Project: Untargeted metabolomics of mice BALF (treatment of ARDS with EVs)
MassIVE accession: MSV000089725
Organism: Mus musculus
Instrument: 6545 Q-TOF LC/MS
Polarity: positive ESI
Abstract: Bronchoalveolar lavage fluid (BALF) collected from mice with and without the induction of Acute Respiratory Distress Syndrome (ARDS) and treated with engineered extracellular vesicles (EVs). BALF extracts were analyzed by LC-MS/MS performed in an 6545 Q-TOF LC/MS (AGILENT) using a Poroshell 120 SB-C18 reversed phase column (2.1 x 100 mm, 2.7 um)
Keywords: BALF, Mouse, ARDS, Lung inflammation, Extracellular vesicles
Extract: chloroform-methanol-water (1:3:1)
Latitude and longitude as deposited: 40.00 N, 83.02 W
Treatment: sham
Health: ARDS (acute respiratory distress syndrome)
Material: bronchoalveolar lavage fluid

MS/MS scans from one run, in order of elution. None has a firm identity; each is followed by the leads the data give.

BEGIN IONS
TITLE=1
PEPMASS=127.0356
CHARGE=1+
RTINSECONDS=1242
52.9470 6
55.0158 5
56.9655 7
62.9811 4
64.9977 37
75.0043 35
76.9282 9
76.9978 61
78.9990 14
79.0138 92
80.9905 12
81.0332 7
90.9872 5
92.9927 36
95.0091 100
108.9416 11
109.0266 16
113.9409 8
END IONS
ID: Likely magnesium adduct ion: MgC3H7N2O2+. Confidence 0.71.

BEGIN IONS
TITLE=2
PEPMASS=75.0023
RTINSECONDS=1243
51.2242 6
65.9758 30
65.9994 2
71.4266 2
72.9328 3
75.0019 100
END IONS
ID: Likely inorganic or metal-containing ion. Confidence 0.80.

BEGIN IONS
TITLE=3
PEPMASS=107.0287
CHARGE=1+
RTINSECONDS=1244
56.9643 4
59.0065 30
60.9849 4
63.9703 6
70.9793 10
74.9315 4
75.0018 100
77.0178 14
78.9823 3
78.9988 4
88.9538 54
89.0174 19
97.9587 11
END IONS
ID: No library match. No formula scored well. Neutral losses: H2O to 89.0174, CH2O to 77.0178, CH4O to 75.0018.

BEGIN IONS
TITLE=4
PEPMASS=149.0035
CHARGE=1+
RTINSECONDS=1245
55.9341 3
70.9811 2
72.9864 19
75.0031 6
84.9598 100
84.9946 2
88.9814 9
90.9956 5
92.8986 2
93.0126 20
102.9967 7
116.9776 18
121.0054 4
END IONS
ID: Likely inorganic or metal-containing ion. Confidence 0.80.

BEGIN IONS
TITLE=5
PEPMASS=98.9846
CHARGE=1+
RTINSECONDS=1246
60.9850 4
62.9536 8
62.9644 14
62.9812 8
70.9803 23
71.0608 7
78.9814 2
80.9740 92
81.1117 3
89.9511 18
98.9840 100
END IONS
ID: Likely inorganic or metal-containing ion. Confidence 0.80.

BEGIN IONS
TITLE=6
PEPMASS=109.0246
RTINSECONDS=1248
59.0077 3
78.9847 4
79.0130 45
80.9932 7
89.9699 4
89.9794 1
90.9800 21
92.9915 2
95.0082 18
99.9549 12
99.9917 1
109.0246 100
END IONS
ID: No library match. No formula scored well. Neutral losses: C2H4 to 80.9932, CH2O to 79.0130.

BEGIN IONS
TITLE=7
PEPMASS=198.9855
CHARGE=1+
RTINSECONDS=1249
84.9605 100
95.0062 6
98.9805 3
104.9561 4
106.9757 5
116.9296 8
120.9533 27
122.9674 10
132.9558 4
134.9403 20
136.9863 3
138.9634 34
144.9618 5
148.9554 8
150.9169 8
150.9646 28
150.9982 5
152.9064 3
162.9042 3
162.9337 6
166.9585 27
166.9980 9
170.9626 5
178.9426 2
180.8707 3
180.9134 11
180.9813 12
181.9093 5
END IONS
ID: Likely inorganic or metal-containing ion. Confidence 0.80.

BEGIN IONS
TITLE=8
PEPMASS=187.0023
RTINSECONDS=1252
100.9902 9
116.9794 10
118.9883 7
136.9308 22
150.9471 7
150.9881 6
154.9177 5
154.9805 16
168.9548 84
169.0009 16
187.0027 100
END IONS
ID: Likely inorganic or metal-containing ion. Confidence 0.80.

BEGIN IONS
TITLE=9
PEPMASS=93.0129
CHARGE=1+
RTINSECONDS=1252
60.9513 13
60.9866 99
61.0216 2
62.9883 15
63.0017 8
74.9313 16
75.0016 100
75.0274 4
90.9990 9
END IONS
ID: CH5N2OS+; most likely CH4N2OS as [M+H]+. No structure assigned. Confidence 0.84.
Possible structures for CH4N2OS [M+H]+ (probability): hydroxythiourea, NC(=S)NO (0.11); diazenyl-methyl-oxidosulfanium, C[S+]([O-])N=N (0.07); hydroxy (1E)-N-aminomethanimidothioate, NN=CSO (0.04); hydroxy carbamimidothioate, N=C(N)SO (0.03); methoxysulfanyldiazene, COSN=N (0.03); none of these (0.72)

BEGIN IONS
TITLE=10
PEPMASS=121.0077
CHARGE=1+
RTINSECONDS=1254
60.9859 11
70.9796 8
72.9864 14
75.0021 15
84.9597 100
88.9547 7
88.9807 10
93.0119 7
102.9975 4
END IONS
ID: Likely inorganic or metal-containing ion. Confidence 0.80.

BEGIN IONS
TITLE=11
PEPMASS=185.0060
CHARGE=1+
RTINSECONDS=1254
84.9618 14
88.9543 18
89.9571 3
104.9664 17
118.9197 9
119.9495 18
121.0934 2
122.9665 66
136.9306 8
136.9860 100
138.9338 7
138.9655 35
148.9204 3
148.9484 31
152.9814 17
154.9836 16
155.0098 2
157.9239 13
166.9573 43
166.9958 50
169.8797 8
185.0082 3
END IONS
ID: Likely inorganic or metal-containing ion. Confidence 0.80.

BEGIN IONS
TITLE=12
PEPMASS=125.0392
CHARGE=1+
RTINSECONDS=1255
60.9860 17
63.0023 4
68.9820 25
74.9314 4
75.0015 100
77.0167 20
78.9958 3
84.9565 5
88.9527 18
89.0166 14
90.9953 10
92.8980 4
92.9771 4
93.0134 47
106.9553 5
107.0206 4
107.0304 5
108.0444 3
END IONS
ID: Likely aluminium adduct ion: AlC2H10O4+. Confidence 0.68.

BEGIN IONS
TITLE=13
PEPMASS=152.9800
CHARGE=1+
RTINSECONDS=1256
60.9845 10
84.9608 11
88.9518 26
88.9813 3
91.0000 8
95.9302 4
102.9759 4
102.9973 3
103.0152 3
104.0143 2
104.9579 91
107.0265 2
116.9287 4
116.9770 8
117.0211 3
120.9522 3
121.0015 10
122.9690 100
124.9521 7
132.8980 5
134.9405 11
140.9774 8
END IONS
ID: Likely inorganic or metal-containing ion. Confidence 0.80.

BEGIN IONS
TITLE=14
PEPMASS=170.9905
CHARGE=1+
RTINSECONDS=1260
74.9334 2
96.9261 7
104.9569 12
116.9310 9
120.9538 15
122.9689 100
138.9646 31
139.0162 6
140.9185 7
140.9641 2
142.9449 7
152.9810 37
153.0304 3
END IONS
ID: Likely inorganic or metal-containing ion. Confidence 0.80.

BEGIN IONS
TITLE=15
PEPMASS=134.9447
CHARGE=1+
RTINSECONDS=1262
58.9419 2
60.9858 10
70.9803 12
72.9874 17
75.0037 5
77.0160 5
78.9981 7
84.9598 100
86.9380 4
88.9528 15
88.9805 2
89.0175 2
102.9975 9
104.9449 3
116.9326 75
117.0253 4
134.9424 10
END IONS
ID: Likely inorganic or metal-containing ion. Confidence 0.80.

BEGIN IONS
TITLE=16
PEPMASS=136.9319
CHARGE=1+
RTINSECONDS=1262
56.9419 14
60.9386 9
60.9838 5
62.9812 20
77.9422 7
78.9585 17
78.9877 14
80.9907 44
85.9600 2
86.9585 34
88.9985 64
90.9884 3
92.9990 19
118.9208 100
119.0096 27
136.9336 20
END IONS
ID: Likely inorganic or metal-containing ion. Confidence 0.80.

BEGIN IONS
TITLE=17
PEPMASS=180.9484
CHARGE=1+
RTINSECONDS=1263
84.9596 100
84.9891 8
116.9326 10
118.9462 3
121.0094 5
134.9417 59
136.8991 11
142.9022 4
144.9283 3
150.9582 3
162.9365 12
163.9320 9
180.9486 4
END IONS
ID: Likely inorganic or metal-containing ion. Confidence 0.80.

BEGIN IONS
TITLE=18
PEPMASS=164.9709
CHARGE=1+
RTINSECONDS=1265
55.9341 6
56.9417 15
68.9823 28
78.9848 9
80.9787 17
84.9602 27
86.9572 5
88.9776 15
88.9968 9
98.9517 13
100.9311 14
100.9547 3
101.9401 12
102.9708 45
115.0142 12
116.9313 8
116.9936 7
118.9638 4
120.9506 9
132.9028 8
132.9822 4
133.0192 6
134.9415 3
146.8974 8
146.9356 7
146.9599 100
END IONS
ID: Likely inorganic or metal-containing ion. Confidence 0.80.

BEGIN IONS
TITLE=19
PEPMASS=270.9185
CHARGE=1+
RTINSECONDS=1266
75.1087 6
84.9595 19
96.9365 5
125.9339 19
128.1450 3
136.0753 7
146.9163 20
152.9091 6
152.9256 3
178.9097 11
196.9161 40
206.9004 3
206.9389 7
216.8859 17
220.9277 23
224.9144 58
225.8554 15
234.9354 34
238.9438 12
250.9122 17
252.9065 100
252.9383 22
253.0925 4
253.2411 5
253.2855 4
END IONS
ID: Likely inorganic or metal-containing ion. Confidence 0.80.
